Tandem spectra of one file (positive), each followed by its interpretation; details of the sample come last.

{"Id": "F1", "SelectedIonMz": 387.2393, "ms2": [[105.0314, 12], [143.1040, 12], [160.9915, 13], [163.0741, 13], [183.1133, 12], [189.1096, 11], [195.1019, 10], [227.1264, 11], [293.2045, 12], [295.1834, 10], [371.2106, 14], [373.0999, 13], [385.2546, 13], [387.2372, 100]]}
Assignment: Best ion formula, uncertain: C20H35O7+. This ion alone may not settle the call. tR 4.1 min.

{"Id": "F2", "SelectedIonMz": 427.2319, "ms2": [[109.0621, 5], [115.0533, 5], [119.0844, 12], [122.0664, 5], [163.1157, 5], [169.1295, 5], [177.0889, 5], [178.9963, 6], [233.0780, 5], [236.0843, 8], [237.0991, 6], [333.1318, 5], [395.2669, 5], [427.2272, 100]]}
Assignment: Best ion formula, uncertain: C20H36NaO8+. This ion alone may not settle the call. tR 4.1 min.

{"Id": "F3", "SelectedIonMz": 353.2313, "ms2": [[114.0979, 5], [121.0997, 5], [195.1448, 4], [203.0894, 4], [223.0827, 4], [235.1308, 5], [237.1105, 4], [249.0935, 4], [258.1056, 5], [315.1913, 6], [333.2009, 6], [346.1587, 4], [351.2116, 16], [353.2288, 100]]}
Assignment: Best ion formula, uncertain: C18H34NaO5+. This ion alone may not settle the call. tR 4.1 min.

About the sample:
Source: Homo sapiens
MS platform: maXis
Preparation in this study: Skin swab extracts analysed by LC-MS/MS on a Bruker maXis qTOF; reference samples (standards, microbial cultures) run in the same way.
Material: skin swab
Title: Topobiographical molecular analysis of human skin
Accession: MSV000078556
